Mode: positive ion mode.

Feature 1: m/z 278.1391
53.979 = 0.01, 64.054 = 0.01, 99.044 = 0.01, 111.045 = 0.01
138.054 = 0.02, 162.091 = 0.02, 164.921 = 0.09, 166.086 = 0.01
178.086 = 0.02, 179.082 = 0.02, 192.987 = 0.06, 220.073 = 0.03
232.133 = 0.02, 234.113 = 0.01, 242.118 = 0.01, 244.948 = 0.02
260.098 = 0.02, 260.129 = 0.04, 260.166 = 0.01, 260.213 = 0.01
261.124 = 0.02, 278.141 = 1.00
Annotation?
Ion formula probably C15H20NO4+. Eluted at 51 s.

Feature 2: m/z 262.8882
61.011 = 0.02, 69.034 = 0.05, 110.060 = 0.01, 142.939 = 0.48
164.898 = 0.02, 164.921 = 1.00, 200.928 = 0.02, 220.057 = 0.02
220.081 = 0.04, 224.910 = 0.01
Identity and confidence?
Reads as inorganic or metal-containing ion. Eluted at 46 s.

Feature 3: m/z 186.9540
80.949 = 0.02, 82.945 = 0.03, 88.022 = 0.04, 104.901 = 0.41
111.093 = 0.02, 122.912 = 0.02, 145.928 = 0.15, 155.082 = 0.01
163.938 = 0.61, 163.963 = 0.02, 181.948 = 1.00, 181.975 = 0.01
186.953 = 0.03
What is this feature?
Reads as inorganic or metal-containing ion. Eluted at 45 s.

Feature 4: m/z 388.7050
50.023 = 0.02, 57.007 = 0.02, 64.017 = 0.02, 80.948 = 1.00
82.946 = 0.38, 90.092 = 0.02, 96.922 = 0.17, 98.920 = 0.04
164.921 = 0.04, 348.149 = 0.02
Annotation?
Reads as inorganic or metal-containing ion. Eluted at 43 s.

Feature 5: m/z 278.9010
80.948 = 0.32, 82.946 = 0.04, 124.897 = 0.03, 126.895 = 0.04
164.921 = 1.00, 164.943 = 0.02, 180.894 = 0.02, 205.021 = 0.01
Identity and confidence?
Reads as inorganic or metal-containing ion. Eluted at 44 s.

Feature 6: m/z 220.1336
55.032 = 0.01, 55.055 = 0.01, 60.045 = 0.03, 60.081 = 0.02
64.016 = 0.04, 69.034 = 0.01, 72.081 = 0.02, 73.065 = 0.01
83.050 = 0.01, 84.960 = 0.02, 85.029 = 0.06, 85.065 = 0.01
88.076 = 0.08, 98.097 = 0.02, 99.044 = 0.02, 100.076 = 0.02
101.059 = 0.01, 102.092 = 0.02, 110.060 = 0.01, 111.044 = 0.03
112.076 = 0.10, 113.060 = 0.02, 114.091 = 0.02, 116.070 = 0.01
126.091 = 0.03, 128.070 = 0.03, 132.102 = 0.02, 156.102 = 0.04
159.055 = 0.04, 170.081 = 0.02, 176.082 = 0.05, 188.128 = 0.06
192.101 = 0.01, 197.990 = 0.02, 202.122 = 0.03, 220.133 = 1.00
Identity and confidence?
Ion formula probably C13H18NO2+. Eluted at 50 s.
Peaks: m/z 55.055 C4H7+; m/z 60.045 C2H6NO+; m/z 60.081 C3H10N+; m/z 69.034 C4H5O+; m/z 72.081 C4H10N+; m/z 73.065 C4H9O+; m/z 83.050 C5H7O+; m/z 85.029 C4H5O2+; m/z 85.065 C5H9O+; m/z 88.076 C4H10NO+; m/z 98.097 C6H12N+; m/z 99.044 C5H7O2+; m/z 100.076 C5H10NO+; m/z 101.059 C5H9O2+; m/z 102.092 C5H12NO+; m/z 110.060 C6H8NO+; m/z 111.044 C6H7O2+; m/z 112.076 C6H10NO+; m/z 113.060 C6H9O2+; m/z 114.091 C6H12NO+; m/z 116.070 C5H10NO2+; m/z 126.091 C7H12NO+ (C6H6O lost); m/z 128.070 C6H10NO2+ (C7H8 lost); m/z 132.102 C6H14NO2+ (C7H4 lost); m/z 156.102 C8H14NO2+ (C5H4 lost); m/z 202.122 C13H16NO+ (H2O lost); m/z 220.133 C13H18NO2+ (precursor)

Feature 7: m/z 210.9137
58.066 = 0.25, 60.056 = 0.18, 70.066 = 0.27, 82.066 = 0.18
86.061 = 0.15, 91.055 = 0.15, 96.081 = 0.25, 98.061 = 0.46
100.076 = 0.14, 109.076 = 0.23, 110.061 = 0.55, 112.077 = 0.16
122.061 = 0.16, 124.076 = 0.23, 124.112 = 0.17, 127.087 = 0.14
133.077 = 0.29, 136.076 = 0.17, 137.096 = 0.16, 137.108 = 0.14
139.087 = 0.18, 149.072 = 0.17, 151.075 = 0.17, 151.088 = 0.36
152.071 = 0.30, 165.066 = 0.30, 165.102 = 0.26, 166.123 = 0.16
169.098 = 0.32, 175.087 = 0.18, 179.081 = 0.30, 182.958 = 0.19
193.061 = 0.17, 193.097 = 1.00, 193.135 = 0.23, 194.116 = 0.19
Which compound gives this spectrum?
Formula: undetermined. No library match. Eluted at 48 s.

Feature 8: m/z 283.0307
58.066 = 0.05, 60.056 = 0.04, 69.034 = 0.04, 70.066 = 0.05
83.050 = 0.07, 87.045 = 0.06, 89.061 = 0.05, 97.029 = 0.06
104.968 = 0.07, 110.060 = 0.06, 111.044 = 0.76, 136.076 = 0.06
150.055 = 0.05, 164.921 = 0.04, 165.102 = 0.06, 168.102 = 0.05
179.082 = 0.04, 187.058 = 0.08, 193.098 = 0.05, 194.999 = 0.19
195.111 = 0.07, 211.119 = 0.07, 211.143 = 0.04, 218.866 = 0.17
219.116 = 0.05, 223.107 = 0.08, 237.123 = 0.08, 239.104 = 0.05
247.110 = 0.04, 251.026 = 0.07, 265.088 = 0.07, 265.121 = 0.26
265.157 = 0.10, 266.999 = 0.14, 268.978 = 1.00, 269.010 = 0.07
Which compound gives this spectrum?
Reads as inorganic or metal-containing ion. This scan alone may not settle the call. Eluted at 48 s.

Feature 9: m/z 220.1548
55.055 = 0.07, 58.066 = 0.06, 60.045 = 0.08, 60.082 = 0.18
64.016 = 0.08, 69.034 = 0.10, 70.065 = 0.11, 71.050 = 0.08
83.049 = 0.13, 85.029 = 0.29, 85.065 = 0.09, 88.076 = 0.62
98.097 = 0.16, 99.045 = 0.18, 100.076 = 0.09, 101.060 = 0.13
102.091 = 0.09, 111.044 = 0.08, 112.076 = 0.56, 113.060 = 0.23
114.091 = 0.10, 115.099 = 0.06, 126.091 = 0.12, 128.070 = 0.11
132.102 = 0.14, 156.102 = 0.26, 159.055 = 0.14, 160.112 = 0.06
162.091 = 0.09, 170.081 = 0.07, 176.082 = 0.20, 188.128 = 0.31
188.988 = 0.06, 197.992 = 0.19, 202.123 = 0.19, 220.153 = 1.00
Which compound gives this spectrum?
C10H22NO4+; most likely C10H21NO4 as [M+H]+. No structure assigned. Eluted at 50 s.
Peaks: m/z 55.055 C4H7+; m/z 58.066 C3H8N+; m/z 60.045 C2H6NO+; m/z 60.082 C3H10N+; m/z 69.034 C4H5O+; m/z 70.065 C4H8N+; m/z 71.050 C4H7O+; m/z 83.049 C5H7O+; m/z 85.029 C4H5O2+; m/z 85.065 C5H9O+; m/z 88.076 C4H10NO+; m/z 98.097 C6H12N+; m/z 99.045 C5H7O2+; m/z 100.076 C5H10NO+; m/z 101.060 C5H9O2+; m/z 102.091 C5H12NO+; m/z 111.044 C6H7O2+; m/z 112.076 C6H10NO+; m/z 113.060 C6H9O2+; m/z 114.091 C6H12NO+; m/z 126.091 C7H12NO+ (C3H10O3 lost); m/z 132.102 C6H14NO2+ (C4H8O2 lost); m/z 156.102 C8H14NO2+ (C2H8O2 lost); m/z 188.128 C9H18NO3+ (CH4O lost); m/z 220.153 C10H22NO4+ (precursor)

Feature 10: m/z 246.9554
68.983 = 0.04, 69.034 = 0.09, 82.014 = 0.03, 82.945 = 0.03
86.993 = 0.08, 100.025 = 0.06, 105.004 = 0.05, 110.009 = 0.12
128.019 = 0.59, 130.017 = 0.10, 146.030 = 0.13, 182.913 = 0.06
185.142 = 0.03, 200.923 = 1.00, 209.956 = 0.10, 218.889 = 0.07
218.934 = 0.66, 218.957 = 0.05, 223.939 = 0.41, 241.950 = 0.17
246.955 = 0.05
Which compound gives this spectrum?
Reads as inorganic or metal-containing ion. Eluted at 44 s.

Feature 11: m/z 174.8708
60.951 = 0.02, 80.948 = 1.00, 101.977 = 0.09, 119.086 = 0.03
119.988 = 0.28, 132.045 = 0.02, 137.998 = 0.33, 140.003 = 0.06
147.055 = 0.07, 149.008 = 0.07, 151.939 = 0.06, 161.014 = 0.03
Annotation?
Reads as inorganic or metal-containing ion. Eluted at 44 s.

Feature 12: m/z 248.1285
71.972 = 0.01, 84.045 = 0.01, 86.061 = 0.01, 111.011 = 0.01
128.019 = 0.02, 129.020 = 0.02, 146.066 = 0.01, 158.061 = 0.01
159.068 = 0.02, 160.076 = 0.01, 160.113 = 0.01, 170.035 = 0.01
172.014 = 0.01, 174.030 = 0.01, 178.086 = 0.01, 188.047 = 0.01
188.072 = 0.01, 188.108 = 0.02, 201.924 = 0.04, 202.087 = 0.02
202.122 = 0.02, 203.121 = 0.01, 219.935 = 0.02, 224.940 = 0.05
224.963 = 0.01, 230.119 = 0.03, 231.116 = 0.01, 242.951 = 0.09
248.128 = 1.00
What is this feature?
Ion formula probably C14H18NO3+. This scan alone may not settle the call. Eluted at 50 s.

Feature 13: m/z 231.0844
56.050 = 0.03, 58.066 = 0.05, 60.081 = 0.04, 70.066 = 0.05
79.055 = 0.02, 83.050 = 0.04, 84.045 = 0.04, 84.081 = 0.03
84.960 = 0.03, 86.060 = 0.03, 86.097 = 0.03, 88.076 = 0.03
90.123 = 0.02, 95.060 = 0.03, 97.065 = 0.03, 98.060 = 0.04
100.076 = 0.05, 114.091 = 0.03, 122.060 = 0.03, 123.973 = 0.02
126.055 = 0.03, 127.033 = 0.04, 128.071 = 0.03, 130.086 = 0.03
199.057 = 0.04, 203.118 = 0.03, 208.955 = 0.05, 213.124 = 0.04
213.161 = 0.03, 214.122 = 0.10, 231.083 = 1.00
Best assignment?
Small ions: 128.071 C6H10NO2+, 126.055 C6H8NO2+, 100.076 C5H10NO+, 98.060 C5H8NO+, 95.060 C5H7N2+, 88.076 C4H10NO+, 86.060 C4H8NO+, 84.081 C5H10N+, 84.045 C4H6NO+, 79.055 C6H7+, 70.066 C4H8N+, 60.081 C3H10N+, 58.066 C3H8N+, 56.050 C3H6N+. Formula: undetermined. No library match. Eluted at 49 s.

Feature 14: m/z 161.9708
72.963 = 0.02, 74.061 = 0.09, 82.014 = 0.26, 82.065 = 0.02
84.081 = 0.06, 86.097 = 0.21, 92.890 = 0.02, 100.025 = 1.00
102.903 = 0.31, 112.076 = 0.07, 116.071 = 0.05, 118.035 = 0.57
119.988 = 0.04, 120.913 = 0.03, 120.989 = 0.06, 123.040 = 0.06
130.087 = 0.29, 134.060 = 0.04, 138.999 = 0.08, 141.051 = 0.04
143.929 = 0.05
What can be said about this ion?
Neutral losses: SO3 to 82.014. Formula: undetermined. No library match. Eluted at 46 s.

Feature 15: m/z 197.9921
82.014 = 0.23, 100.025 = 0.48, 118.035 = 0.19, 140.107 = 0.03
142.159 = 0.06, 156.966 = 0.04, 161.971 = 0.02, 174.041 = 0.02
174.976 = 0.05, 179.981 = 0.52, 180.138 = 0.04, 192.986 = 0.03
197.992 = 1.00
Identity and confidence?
Neutral losses: H2O to 179.981, SO3 to 118.035. Formula: undetermined. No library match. Eluted at 46 s.

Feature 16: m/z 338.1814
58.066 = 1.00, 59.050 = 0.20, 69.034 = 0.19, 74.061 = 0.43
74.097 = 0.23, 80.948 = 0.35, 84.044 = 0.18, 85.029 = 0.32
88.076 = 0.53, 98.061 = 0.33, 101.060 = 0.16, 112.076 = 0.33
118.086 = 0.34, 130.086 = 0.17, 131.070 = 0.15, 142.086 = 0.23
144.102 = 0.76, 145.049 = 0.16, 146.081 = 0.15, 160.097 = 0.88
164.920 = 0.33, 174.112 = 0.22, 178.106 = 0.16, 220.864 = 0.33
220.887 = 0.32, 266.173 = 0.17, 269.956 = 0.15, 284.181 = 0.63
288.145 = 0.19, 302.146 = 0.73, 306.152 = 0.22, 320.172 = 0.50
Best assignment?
Ion formula probably C14H28NO8+. Eluted at 50 s.
Peaks: m/z 58.066 C3H8N+; m/z 59.050 C3H7O+; m/z 69.034 C4H5O+; m/z 74.061 C3H8NO+; m/z 74.097 C4H12N+; m/z 84.044 C4H6NO+; m/z 85.029 C4H5O2+; m/z 88.076 C4H10NO+; m/z 98.061 C5H8NO+; m/z 101.060 C5H9O2+; m/z 112.076 C6H10NO+; m/z 118.086 C5H12NO2+; m/z 130.086 C6H12NO2+; m/z 131.070 C6H11O3+; m/z 144.102 C7H14NO2+; m/z 146.081 C6H12NO3+; m/z 160.097 C7H14NO3+; m/z 288.145 C13H22NO6+ (CH6O2 lost); m/z 320.172 C14H26NO7+ (H2O lost)

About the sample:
Source given for the study: environmental samples
Acquired on: Q Exactive HF
Preparation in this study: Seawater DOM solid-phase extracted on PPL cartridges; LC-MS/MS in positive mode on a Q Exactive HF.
Sample metadata: material: seawater dissolved organic matter; extract: PPL solid-phase extraction; method: LC-MS/MS positive mode, Q Exactive HF; setting: incubation experiment E2
Title: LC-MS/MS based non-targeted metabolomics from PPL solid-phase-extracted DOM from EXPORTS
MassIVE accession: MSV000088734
